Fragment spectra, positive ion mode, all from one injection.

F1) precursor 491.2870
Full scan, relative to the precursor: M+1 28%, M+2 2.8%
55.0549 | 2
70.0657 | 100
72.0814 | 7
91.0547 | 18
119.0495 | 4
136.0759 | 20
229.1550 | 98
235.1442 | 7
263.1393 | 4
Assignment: Ion formula probably C25H39N4O6+. (p = 0.89). RT = 129 s Energy setting: 57.
Peaks:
- 70.0657: C4H8N+
- 72.0814: C4H10N+
- 91.0547: C7H7+
- 136.0759: C8H10NO+
- 229.1550: C11H21N2O3+
- 235.1442: C13H19N2O2+

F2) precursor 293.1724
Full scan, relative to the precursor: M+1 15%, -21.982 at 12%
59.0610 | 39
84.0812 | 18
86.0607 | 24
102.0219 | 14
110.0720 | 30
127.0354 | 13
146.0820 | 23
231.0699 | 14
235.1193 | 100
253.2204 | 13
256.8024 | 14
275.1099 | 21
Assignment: Small ions: 146.0820 C6H12NO3+, 110.0720 C5H8N3+, 86.0607 C4H8NO+, 84.0812 C5H10N+, 59.0610 C2H7N2+. Commonly read as 110.0720 (histidine immonium), 84.0812 (lysine or pipecolate immonium), though other structures fit. Tentative formulas, best first: C13H21N6O2+ (score 0.18, explains 59%). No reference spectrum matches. RT = 131 s Energy setting: 57.

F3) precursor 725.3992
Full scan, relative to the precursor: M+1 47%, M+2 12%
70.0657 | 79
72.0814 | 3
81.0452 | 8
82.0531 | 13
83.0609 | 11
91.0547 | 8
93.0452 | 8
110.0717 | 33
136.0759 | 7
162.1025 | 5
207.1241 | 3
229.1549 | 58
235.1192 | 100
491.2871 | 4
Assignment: C36H53N8O8+; most likely C36H52N8O8 as [M+H]+. No structure assigned. (p = 0.86). RT = 130 s Energy setting: 57.
Peaks:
- 70.0657: C4H8N+
- 81.0452: C4H5N2+
- 83.0609: C4H7N2+
- 91.0547: C7H7+
- 93.0452: C5H5N2+
- 110.0717: C5H8N3+
- 136.0759: C8H10NO+
- 162.1025: C9H12N3+
- 229.1549: C11H21N2O3+

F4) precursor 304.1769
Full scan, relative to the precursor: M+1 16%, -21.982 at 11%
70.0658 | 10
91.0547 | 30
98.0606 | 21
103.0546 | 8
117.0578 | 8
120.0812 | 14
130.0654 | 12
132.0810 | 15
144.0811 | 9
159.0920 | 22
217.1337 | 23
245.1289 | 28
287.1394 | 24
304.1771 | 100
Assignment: Tentatively N=C(N)NCCCC1NC(=O)C(Cc2ccccc2)NC1=O or a related isomer (C15H21N5O2, [M+H]+). This scan alone may not settle the call. (p = 0.65). RT = 129 s Energy setting: 57.
Possible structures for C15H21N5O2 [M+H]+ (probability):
- N=C(N)NCCCC1NC(=O)C(Cc2ccccc2)NC1=O 65%
- not listed 35%
Peaks:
- 70.0658: C4H8N+
- 91.0547: C7H7+
- 98.0606: C5H8NO+
- 103.0546: C8H7+
- 117.0578: C8H7N+•
- 120.0812: C8H10N+ (loss of C7H12N4O2)
- 130.0654: C9H8N+ (loss of C6H14N4O2)
- 132.0810: C9H10N+ (loss of C6H12N4O2)
- 144.0811: C10H10N+ (loss of C5H12N4O2)
- 159.0920: C10H11N2+ (loss of C5H11N3O2)
- 217.1337: C13H17N2O+ (loss of C2H5N3O)
- 245.1289: C14H17N2O2+ (loss of CH5N3)
- 304.1771: C15H22N5O2+ (precursor)

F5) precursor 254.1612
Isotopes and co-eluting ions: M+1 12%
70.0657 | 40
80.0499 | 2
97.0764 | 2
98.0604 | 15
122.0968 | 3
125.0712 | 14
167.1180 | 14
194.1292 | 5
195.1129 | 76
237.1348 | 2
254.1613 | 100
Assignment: Tentatively Verpacamide A, NC(N)=NCCCC1NC(=O)C2CCCN2C1=O or a related isomer (C11H19N5O2, [M+H]+). Class: Carboxylic acids and derivatives. (p = 0.66). RT = 134 s Energy setting: 57.
Possible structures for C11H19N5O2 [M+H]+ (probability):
- Verpacamide A, NC(N)=NCCCC1NC(=O)C2CCCN2C1=O 66%
- not listed 34%
Peaks:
- 70.0657: C4H8N+ (loss of C7H12N4O2)
- 98.0604: C5H8NO+ (loss of C6H12N4O)
- 125.0712: C6H9N2O+ (loss of C5H11N3O)
- 167.1180: C9H15N2O+ (loss of C2H5N3O)
- 194.1292: C10H16N3O+ (loss of CH4N2O)
- 195.1129: C10H15N2O2+ (loss of CH5N3)
- 254.1613: C11H20N5O2+ (precursor)

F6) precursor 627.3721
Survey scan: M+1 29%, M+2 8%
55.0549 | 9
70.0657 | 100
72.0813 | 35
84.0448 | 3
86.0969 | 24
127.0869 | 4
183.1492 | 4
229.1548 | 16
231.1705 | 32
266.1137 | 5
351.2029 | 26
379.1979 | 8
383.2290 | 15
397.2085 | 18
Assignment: Ion formula probably C29H51N6O9+. The call may need more than this one scan. (p = 0.75). RT = 131 s Energy setting: 57.
Possible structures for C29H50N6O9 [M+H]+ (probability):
- CCC(C)C(NC(=O)C1CCCN1C(=O)C(N)C(C)C)C(=O)NC(C(=O)N1CCCC1C(=O)NC(C(=O)O)C(C)O)C(C)O 21%
- CC(C)CC(NC(=O)C1CCCN1C(=O)C(N)C(C)C)C(=O)NC(C(=O)N1CCCC1C(=O)NC(C(=O)O)C(C)O)C(C)O (in silico) 3%
- not listed 76%
Peaks:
- 55.0549: C4H7+
- 70.0657: C4H8N+
- 72.0813: C4H10N+
- 86.0969: C5H12N+
- 229.1548: C11H21N2O3+
- 231.1705: C11H23N2O3+
- 266.1137: C12H16N3O4+
- 397.2085: C18H29N4O6+

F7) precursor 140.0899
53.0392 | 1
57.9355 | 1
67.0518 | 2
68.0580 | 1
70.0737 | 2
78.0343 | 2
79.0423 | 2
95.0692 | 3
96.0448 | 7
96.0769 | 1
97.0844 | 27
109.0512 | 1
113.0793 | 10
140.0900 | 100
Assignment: Ion formula probably C7H11N2O+. The selected precursor is its M+1 isotope peak. RT = 128 s Energy setting: 57.

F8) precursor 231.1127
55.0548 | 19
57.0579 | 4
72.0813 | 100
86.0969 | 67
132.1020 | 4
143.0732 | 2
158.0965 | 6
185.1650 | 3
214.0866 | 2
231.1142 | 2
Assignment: [M+H]+ of C13H14N2O2, probably Tetrahydroharman-3-carboxylic acid, CC1NC(C(=O)O)Cc2c1[nH]c1ccccc21. (p = 0.81) The spectrum may be mixed. RT = 131 s Energy setting: 57.
Possible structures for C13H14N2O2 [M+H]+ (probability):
- Tetrahydroharman-3-carboxylic acid, CC1NC(C(=O)O)Cc2c1[nH]c1ccccc21 81%
- not listed 19%
Peaks:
- 55.0548: C4H7+ (loss of C9H8N2O2)
- 72.0813: C4H10N+ (loss of C9H5NO2)
- 158.0965: C11H12N+ (loss of C2H3NO2)
- 231.1142: C13H15N2O2+ (precursor)

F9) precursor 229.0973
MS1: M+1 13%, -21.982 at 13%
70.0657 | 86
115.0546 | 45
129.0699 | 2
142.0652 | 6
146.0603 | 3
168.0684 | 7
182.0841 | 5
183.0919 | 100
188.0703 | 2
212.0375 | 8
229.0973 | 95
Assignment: C13H13N2O2+; most likely C13H12N2O2 as [M+H]+. No structure assigned. (p = 0.86). RT = 130 s Energy setting: 57.
Possible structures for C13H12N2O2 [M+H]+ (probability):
- CC1=NC(C(=O)O)Cc2c1[nH]c1ccccc21 31%
- not listed 69%
Peaks:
- 70.0657: C4H8N+ (loss of C9H5NO2)
- 115.0546: C9H7+ (loss of C4H6N2O2)
- 142.0652: C10H8N+ (loss of C3H5NO2)
- 183.0919: C12H11N2+ (loss of CH2O2)
- 229.0973: C13H13N2O2+ (precursor)

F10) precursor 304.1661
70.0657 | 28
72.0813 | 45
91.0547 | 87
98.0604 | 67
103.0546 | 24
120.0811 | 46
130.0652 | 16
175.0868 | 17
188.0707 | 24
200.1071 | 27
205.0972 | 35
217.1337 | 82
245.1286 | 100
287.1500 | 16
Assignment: Ion formula probably C16H22N3O3+. This ion alone may not settle the call. (p = 0.88) The spectrum may be mixed. RT = 133 s Energy setting: 57.
Peaks:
- 70.0657: C4H8N+
- 72.0813: C4H10N+
- 91.0547: C7H7+
- 98.0604: C5H8NO+
- 103.0546: C8H7+
- 120.0811: C8H10N+ (loss of C8H12N2O3)
- 130.0652: C9H8N+ (loss of C7H14N2O3)
- 175.0868: C10H11N2O+ (loss of C6H11NO2)
- 188.0707: C11H10NO2+ (loss of C5H12N2O)
- 200.1071: C13H14NO+ (loss of C3H8N2O2)
- 205.0972: C11H13N2O2+ (loss of C5H9NO)
- 217.1337: C13H17N2O+ (loss of C3H5NO2)
- 245.1286: C14H17N2O2+ (loss of C2H5NO)

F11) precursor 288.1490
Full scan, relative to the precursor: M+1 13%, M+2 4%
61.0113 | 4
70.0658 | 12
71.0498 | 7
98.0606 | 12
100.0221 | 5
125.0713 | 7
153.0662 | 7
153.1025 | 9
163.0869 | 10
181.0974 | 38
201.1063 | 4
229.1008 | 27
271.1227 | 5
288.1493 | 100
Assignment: C11H22N5O2S+; most likely C11H21N5O2S as [M+H]+. No structure assigned. (p = 0.85). RT = 132 s Energy setting: 57.
Possible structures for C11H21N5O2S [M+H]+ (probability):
- CSCCC1NC(=O)C(CCCNC(=N)N)NC1=O (in silico) 18%
- not listed 82%
Peaks:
- 61.0113: C2H5S+
- 70.0658: C4H8N+
- 71.0498: C4H7O+
- 98.0606: C5H8NO+ (loss of C6H14N4OS)
- 100.0221: C4H6NS+ (loss of C7H16N4O2)
- 125.0713: C6H9N2O+ (loss of C5H13N3OS)
- 153.0662: C7H9N2O2+ (loss of C4H13N3S)
- 153.1025: C8H13N2O+ (loss of C3H9N3OS)
- 163.0869: C9H11N2O+ (loss of C2H11N3OS)
- 181.0974: C9H13N2O2+ (loss of C2H9N3S)
- 201.1063: C9H17N2OS+ (loss of C2H5N3O)
- 229.1008: C10H17N2O2S+ (loss of CH5N3)
- 271.1227: C11H19N4O2S+ (loss of NH3)
- 288.1493: C11H22N5O2S+ (precursor)

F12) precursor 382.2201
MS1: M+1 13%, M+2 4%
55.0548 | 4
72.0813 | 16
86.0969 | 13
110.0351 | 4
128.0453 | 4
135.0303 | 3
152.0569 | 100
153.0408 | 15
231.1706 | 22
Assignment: Small ions: 86.0969 C5H12N+, 72.0813 C4H10N+. Formula: undetermined. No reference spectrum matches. RT = 132 s Energy setting: 57.

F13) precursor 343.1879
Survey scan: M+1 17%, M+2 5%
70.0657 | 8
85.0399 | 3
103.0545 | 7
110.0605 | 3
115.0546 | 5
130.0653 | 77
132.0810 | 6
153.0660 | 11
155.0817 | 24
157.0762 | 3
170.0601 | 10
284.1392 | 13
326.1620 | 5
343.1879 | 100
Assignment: Tentatively NC(N)=NCCCC1NC(=O)C(Cc2c[nH]c3ccccc23)NC1=O or a related isomer (C17H22N6O2, [M+H]+). Class: Indoles and derivatives. (p = 0.63). RT = 134 s Energy setting: 57.
Possible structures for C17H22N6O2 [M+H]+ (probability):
- NC(N)=NCCCC1NC(=O)C(Cc2c[nH]c3ccccc23)NC1=O 63%
- not listed 37%
Peaks:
- 70.0657: C4H8N+
- 85.0399: C3H5N2O+
- 103.0545: C8H7+
- 110.0605: C6H8NO+
- 115.0546: C9H7+
- 130.0653: C9H8N+
- 132.0810: C9H10N+
- 153.0660: C7H9N2O2+ (loss of C10H14N4)
- 155.0817: C7H11N2O2+ (loss of C10H12N4)
- 170.0601: C11H8NO+ (loss of C6H15N5O)
- 326.1620: C17H20N5O2+ (loss of NH3)
- 343.1879: C17H23N6O2+ (precursor)

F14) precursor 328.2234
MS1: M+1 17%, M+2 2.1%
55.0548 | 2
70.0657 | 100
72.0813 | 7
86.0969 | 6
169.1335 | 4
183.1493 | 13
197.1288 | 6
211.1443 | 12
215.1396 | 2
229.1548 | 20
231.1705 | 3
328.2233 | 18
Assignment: Tentatively Diprotin B, CC(C)CC(NC(=O)C1CCCN1C(=O)C(N)C(C)C)C(=O)O or a related isomer (C16H29N3O4, [M+H]+). Class: Carboxylic acids and derivatives. (p = 0.52). RT = 130 s Energy setting: 57.
Possible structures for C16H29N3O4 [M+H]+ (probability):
- Diprotin B, CC(C)CC(NC(=O)C1CCCN1C(=O)C(N)C(C)C)C(=O)O 30%
- CCC(C)C(NC(=O)C1CCCN1C(=O)C(N)C(C)C)C(=O)O 11%
- not listed 59%
Peaks:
- 70.0657: C4H8N+
- 72.0813: C4H10N+
- 86.0969: C5H12N+
- 169.1335: C9H17N2O+ (loss of C7H13NO3)
- 183.1493: C10H19N2O+ (loss of C6H11NO3)
- 197.1288: C10H17N2O2+ (loss of C6H13NO2)
- 211.1443: C11H19N2O2+ (loss of C5H11NO2)
- 229.1548: C11H21N2O3+ (loss of C5H9NO)
- 328.2233: C16H30N3O4+ (precursor)

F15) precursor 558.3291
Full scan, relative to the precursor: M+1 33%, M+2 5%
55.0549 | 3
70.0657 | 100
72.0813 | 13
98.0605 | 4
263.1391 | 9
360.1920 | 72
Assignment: Likely CC(C)C(N)C(=O)NC(C(=O)N1CCCC1C(=O)N1CCCC1C(=O)NC(Cc1ccccc1)C(=O)O)C(C)C or a close isomer (C29H43N5O6, [M+H]+). (p = 0.78). RT = 131 s Energy setting: 57.
Possible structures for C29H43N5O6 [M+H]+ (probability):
- CC(C)C(N)C(=O)NC(C(=O)N1CCCC1C(=O)N1CCCC1C(=O)NC(Cc1ccccc1)C(=O)O)C(C)C 78%
- not listed 22%
Peaks:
- 70.0657: C4H8N+
- 72.0813: C4H10N+
- 98.0605: C5H8NO+
- 263.1391: C14H19N2O3+
- 360.1920: C19H26N3O4+ (loss of C10H18N2O2)

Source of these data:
Instrument: Thermo Q Exactive HF hybrid Orbitrap
Treatment: Dofetilide
Material: bacterial growth medium
Medium: Brain Heart Infusion
Run type: medium control
Dose: 20 µM
Sample metadata: sample source: bacterial growth media
Title: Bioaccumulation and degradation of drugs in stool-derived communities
